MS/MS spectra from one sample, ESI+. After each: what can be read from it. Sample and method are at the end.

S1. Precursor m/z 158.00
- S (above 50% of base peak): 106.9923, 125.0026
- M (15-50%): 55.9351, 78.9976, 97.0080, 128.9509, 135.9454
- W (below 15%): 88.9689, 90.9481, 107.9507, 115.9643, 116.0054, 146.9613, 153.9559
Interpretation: Reads as inorganic or metal-containing ion. (p = 0.80). tR 152 s.

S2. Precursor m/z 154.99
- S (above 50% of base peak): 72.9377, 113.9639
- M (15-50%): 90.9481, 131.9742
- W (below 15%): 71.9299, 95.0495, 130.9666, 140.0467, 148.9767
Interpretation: Reads as inorganic or metal-containing ion. (p = 0.80). tR 160 s.

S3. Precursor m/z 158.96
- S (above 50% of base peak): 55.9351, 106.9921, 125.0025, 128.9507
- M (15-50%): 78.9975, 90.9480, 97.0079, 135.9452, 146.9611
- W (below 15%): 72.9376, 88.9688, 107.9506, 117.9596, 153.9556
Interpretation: Reads as inorganic or metal-containing ion. (p = 0.80). tR 174 s.

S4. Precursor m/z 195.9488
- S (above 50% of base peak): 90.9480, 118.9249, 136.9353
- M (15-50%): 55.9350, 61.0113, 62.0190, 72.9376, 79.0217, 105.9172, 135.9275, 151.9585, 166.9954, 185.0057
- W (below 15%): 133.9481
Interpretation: Reads as inorganic or metal-containing ion. (p = 0.80). tR 173 s.

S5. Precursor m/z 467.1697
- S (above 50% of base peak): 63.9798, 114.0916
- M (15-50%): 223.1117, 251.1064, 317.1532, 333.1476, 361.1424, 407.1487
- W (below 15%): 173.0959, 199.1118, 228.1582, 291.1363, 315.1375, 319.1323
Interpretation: Small ions: 114.0916 C6H12NO+. tR 172 s.

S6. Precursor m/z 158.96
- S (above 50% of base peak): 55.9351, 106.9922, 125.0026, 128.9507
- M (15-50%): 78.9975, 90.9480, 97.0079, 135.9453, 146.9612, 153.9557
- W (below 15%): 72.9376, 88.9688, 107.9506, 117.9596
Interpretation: Reads as inorganic or metal-containing ion. (p = 0.80). tR 157 s.

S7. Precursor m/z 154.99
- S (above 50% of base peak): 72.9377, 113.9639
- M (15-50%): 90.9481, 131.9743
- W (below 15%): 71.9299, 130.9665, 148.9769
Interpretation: Reads as inorganic or metal-containing ion. (p = 0.80). tR 172 s.

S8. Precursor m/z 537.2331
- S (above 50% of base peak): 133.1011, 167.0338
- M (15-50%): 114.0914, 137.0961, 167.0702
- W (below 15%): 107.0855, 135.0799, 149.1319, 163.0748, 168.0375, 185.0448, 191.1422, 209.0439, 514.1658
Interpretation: Small ions: 137.0961 C9H13O+, 133.1011 C10H13+, 114.0914 C6H12NO+, 107.0855 C8H11+. tR 162 s.

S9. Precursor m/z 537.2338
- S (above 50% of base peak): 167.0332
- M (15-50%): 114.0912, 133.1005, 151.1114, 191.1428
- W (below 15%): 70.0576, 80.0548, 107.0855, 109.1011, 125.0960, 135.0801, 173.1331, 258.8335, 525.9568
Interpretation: Small ions: 173.1331 C13H17+, 125.0960 C8H13O+, 114.0912 C6H12NO+, 109.1011 C8H13+, 107.0855 C8H11+. tR 176 s.

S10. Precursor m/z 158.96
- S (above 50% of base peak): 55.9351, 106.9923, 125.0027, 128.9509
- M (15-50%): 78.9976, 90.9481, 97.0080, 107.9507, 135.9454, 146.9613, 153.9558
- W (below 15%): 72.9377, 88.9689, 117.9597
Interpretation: Reads as inorganic or metal-containing ion. (p = 0.80). tR 164 s.

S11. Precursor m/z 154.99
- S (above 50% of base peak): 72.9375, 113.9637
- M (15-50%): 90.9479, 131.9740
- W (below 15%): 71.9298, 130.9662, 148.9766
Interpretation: Reads as inorganic or metal-containing ion. (p = 0.80). tR 175 s.

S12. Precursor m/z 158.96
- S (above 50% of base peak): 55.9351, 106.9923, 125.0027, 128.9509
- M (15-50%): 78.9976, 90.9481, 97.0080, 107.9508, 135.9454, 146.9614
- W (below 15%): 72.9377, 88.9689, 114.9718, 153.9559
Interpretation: Reads as inorganic or metal-containing ion. (p = 0.80). tR 152 s.

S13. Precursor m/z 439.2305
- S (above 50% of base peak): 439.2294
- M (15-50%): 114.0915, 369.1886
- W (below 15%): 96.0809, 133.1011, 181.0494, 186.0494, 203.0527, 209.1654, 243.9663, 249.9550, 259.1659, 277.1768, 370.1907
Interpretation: Small ions: 133.1011 C10H13+, 114.0915 C6H12NO+, 96.0809 C6H10N+. tR 166 s.

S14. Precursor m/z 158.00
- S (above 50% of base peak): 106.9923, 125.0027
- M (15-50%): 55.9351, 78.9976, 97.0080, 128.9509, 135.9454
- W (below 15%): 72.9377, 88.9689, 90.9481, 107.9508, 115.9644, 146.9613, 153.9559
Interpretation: Reads as inorganic or metal-containing ion. (p = 0.80). tR 164 s.

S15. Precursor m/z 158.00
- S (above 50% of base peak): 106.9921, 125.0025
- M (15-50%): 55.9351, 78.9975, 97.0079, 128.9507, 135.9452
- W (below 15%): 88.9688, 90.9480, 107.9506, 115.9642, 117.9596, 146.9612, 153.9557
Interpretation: Reads as inorganic or metal-containing ion. (p = 0.80). tR 174 s.

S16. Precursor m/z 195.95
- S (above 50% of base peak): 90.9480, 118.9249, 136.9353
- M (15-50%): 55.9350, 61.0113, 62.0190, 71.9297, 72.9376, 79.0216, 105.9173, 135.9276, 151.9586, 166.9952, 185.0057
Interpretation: Reads as inorganic or metal-containing ion. (p = 0.80). tR 161 s.

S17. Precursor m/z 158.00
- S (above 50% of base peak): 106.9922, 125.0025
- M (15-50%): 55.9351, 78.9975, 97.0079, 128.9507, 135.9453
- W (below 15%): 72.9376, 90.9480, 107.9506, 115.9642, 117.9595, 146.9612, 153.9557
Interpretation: Reads as inorganic or metal-containing ion. (p = 0.80). tR 160 s.

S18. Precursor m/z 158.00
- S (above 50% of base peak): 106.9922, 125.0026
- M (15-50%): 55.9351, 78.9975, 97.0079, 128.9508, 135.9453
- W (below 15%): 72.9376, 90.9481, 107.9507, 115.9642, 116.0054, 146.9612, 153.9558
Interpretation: Reads as inorganic or metal-containing ion. (p = 0.80). tR 148 s.

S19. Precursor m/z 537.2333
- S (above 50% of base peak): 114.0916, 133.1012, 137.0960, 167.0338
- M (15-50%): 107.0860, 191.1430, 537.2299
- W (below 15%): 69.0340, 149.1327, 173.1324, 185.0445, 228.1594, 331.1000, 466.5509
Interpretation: Small ions: 149.1327 C11H17+, 137.0960 C9H13O+, 133.1012 C10H13+, 114.0916 C6H12NO+, 107.0860 C8H11+. tR 172 s.

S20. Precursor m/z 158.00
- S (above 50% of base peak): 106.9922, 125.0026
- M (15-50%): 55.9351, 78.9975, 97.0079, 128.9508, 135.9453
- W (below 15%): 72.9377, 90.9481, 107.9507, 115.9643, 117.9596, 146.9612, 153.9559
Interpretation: Reads as inorganic or metal-containing ion. (p = 0.80). tR 157 s.

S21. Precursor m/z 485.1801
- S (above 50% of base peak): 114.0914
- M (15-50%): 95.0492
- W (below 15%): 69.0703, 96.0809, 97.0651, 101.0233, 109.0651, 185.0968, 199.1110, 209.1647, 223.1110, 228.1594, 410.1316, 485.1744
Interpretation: Small ions: 114.0914 C6H12NO+, 109.0651 C7H9O+, 101.0233 C4H5O3+, 97.0651 C6H9O+, 96.0809 C6H10N+, 95.0492 C6H7O+, 69.0703 C5H9+. tR 168 s.

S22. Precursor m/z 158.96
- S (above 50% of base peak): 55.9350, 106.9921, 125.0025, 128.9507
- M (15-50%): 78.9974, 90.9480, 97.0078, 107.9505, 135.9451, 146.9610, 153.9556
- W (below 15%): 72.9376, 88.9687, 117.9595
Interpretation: Reads as inorganic or metal-containing ion. (p = 0.80). tR 167 s.

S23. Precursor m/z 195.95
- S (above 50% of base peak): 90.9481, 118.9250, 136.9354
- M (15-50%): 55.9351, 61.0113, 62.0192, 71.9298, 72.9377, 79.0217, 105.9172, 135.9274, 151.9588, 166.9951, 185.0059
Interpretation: Reads as inorganic or metal-containing ion. (p = 0.80). tR 165 s.

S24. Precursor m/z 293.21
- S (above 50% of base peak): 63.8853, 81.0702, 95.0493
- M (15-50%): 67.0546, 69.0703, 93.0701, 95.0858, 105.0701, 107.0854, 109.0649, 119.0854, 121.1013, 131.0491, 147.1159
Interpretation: Small ions: 119.0854 C9H11+, 109.0649 C7H9O+, 107.0854 C8H11+, 105.0701 C8H9+, 95.0858 C7H11+, 95.0493 C6H7O+, 93.0701 C7H9+, 81.0702 C6H9+, 69.0703 C5H9+, 67.0546 C5H7+. tR 176 s.

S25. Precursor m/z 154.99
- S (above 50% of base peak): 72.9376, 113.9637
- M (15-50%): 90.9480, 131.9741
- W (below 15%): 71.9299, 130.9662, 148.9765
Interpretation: Reads as inorganic or metal-containing ion. (p = 0.80). tR 168 s.

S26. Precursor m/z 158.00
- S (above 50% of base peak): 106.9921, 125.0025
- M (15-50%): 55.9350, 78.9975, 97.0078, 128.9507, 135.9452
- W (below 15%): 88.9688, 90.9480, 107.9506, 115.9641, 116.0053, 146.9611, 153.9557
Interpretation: Reads as inorganic or metal-containing ion. (p = 0.80). tR 167 s.

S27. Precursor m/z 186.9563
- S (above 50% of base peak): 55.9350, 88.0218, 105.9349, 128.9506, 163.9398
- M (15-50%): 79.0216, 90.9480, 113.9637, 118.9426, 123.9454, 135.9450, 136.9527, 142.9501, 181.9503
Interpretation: Reads as inorganic or metal-containing ion. (p = 0.80). tR 175 s.

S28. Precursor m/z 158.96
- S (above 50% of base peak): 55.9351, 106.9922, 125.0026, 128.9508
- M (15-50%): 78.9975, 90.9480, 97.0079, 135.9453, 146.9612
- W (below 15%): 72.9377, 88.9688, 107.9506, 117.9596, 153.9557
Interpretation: Reads as inorganic or metal-containing ion. (p = 0.80). tR 171 s.

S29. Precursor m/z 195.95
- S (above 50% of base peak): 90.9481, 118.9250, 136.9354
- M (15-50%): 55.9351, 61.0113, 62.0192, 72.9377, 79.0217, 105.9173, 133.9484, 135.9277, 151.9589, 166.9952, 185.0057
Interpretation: Reads as inorganic or metal-containing ion. (p = 0.80). tR 154 s.

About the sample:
Organism: Euphorbiaceae
Mass spectrometer: Q-Exactive Plus
Preparation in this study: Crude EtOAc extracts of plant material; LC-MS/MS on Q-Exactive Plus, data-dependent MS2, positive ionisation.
Setting: New Caledonia
Material: plant crude extract
Method: Q-Exactive Plus, ddMS2, positive mode
Extract: ethyl acetate
Title: New Caledonian Euphorbiaceae part2
